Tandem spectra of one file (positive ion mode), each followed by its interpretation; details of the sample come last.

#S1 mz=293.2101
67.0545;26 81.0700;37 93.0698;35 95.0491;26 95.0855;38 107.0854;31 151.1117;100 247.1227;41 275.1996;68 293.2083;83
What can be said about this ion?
Losses from the precursor: H2O to 275.1996. By mass alone: 107.0854 C8H11+, 95.0855 C7H11+, 93.0698 C7H9+, 81.0700 C6H9+, 67.0545 C5H7+. Elutes at 3.1 min.

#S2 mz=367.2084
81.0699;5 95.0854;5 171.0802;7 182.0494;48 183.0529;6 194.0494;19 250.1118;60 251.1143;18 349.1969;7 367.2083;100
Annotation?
Best ion formula, uncertain: C18H32NaO6+. This scan alone may not settle the call. Some main peaks are unassigned, so the spectrum may be mixed. Elutes at 3.1 min.

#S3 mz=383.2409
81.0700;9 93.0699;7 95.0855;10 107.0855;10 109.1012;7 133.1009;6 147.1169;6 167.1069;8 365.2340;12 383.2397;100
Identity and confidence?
By mass alone: 147.1169 C11H15+, 133.1009 C10H13+, 109.1012 C8H13+, 107.0855 C8H11+, 95.0855 C7H11+, 93.0699 C7H9+, 81.0700 C6H9+. Elutes at 3.1 min.

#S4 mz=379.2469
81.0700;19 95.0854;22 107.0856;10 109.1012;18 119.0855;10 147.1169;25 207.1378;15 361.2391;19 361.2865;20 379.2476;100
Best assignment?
By mass alone: 147.1169 C11H15+, 119.0855 C9H11+, 109.1012 C8H13+, 107.0856 C8H11+, 95.0854 C7H11+, 81.0700 C6H9+. Elutes at 3.2 min.

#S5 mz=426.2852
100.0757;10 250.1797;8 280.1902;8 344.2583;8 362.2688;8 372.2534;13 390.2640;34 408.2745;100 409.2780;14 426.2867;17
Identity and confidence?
Ion C23H40NO6+, likely [M+H]+ of C23H39NO6; structure open. Confidence 0.80. Elutes at 3.2 min.
Peak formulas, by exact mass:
- 100.0757 C5H10NO+
- 250.1797 C15H24NO2+
- 280.1902 C16H26NO3+
- 344.2583 C22H34NO2+ loss of CH6O4
- 362.2688 C22H36NO3+ loss of CH2O2 + H2O
- 372.2534 C23H34NO3+ loss of 3 H2O
- 390.2640 C23H36NO4+ loss of 2 H2O
- 408.2745 C23H38NO5+ loss of H2O
- 426.2867 C23H40NO6+ precursor

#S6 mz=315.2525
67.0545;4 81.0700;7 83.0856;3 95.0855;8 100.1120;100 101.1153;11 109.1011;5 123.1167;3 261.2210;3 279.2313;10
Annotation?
The ion is C18H35O4+. This scan alone may not settle the call. Some main peaks are unassigned, so the spectrum may be mixed. Elutes at 3.0 min.

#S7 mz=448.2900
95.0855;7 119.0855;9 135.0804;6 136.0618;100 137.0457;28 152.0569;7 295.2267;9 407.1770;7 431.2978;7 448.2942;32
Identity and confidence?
Best ion formula, uncertain: C22H42NO8+. This ion alone may not settle the call. Elutes at 3.1 min.

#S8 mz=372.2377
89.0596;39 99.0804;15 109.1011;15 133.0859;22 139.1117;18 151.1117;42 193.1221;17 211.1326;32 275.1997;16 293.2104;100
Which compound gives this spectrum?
Ion C19H34NO6+, likely [M+NH4]+ of C19H30O6; structure open. This scan alone may not settle the call. Confidence 0.72. Elutes at 3.3 min.
Peak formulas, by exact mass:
- 89.0596 C4H9O2+
- 99.0804 C6H11O+
- 109.1011 C8H13+
- 133.0859 C6H13O3+
- 139.1117 C9H15O+
- 151.1117 C10H15O+
- 193.1221 C12H17O2+
- 211.1326 C12H19O3+
- 275.1997 C18H27O2+ loss of CH7NO4
- 293.2104 C18H29O3+ loss of CH5NO3

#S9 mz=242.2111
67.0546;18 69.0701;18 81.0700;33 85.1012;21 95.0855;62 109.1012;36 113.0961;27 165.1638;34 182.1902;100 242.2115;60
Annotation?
Ion C14H28NO2+, likely [M+H]+ of C14H27NO2; structure open. Confidence 0.82. Elutes at 3.2 min.
Peak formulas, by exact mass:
- 67.0546 C5H7+
- 69.0701 C5H9+
- 81.0700 C6H9+
- 85.1012 C6H13+
- 95.0855 C7H11+
- 109.1012 C8H13+
- 113.0961 C7H13O+
- 165.1638 C12H21+ loss of C2H7NO2
- 182.1902 C12H24N+ loss of C2H4O2
- 242.2115 C14H28NO2+ precursor

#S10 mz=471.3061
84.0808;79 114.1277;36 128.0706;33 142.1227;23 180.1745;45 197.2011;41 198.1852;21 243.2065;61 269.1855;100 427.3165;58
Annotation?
Best ion formula, uncertain: C24H43N2O7+. This scan alone may not settle the call. Confidence 0.76. Elutes at 3.0 min.
Peak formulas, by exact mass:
- 84.0808 C5H10N+
- 114.1277 C7H16N+
- 128.0706 C6H10NO2+
- 142.1227 C8H16NO+
- 180.1745 C12H22N+
- 197.2011 C12H25N2+
- 198.1852 C12H24NO+
- 243.2065 C13H27N2O2+
- 269.1855 C14H25N2O3+
- 427.3165 C23H43N2O5+ loss of CO2

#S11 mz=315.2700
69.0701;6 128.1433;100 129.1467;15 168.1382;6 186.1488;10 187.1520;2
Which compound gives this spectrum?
By mass alone: 69.0701 C5H9+. Elutes at 3.1 min.

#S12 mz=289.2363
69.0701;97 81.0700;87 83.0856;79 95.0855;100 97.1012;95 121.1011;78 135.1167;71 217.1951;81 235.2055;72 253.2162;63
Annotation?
Ion C16H33O4+, likely [M+H]+ of C16H32O4; structure open. Likely class: Fatty Acyls. Confidence 0.99. Elutes at 3.2 min.
Peak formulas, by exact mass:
- 69.0701 C5H9+
- 81.0700 C6H9+
- 83.0856 C6H11+
- 95.0855 C7H11+
- 97.1012 C7H13+
- 121.1011 C9H13+
- 135.1167 C10H15+
- 217.1951 C16H25+ loss of H8O4
- 235.2055 C16H27O+ loss of 3 H2O
- 253.2162 C16H29O2+ loss of 2 H2O
Structure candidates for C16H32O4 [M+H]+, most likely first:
- 10,16-dihydroxyhexadecanoic acid, O=C(O)CCCCCCCCC(O)CCCCCCO: 0.13
- 9,16-dihydroxy-palmitic acid, O=C(O)CCCCCCCC(O)CCCCCCCO: 0.05
- 11,16-dihydroxyhexadecanoic acid, O=C(O)CCCCCCCCCC(O)CCCCCO: 0.03
- other: 0.79

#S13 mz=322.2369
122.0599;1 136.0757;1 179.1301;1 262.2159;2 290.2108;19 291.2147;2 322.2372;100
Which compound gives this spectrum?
[M+H]+ of C19H31NO3; a weak lead is methyl 12-(5-hydroxy-6-methyl-2-pyridinyl)dodecanoate, COC(=O)CCCCCCCCCCCc1ccc(O)c(C)n1 or something close to it. Confidence 0.51. Elutes at 3.1 min.
Peak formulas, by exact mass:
- 262.2159 C17H28NO+ loss of C2H4O2
- 290.2108 C18H28NO2+ loss of CH4O
- 322.2372 C19H32NO3+ precursor
Structure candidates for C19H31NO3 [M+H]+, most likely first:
- methyl 12-(5-hydroxy-6-methyl-2-pyridinyl)dodecanoate, COC(=O)CCCCCCCCCCCc1ccc(O)c(C)n1: 0.27
- other: 0.73

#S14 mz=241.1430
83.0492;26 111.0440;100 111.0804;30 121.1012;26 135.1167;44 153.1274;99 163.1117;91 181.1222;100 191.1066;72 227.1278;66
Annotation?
Ion C13H21O4+, likely [M+H]+ of C13H20O4; structure open. Confidence 0.71. Elutes at 3.1 min.
Peak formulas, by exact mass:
- 83.0492 C5H7O+
- 111.0440 C6H7O2+
- 111.0804 C7H11O+
- 121.1012 C9H13+
- 135.1167 C10H15+
- 153.1274 C10H17O+ loss of C3H4O3
- 163.1117 C11H15O+ loss of C2H6O3
- 181.1222 C11H17O2+ loss of C2H4O2
- 191.1066 C12H15O2+ loss of CH6O2
- 227.1278 C12H19O4+ loss of CH2
Structure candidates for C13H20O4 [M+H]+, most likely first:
- methyl 7-(3-hydroxy-5-oxocyclopenten-1-yl)heptanoate, COC(=O)CCCCCCC1=CC(O)CC1=O: 0.09
- methyl 7-(2,5-dioxocyclopentyl)heptanoate, COC(=O)CCCCCCC1C(=O)CCC1=O: 0.09
- methyl 7-(2-methyl-5-oxo-2H-furan-4-yl)heptanoate, COC(=O)CCCCCCC1=CC(C)OC1=O: 0.04
- methyl 7-(4-hydroxy-5-oxocyclopenten-1-yl)heptanoate, COC(=O)CCCCCCC1=CCC(O)C1=O: 0.04
- other: 0.74

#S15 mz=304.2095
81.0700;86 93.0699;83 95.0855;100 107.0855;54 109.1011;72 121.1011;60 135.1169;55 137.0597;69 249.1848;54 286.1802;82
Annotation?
Best ion formula, uncertain: C15H30NO5+. This scan alone may not settle the call. Confidence 0.65. Elutes at 3.1 min.
Peak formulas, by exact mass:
- 81.0700 C6H9+
- 93.0699 C7H9+
- 95.0855 C7H11+
- 107.0855 C8H11+
- 109.1011 C8H13+
- 121.1011 C9H13+
- 135.1169 C10H15+
- 137.0597 C8H9O2+

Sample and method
Source given for the study: environmental samples
Mass spectrometer: Q Exactive
Preparation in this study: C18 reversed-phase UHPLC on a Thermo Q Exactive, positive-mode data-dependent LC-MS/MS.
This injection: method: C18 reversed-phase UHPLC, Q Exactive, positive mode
Dataset: EMP 500 Metabolomics
Accession: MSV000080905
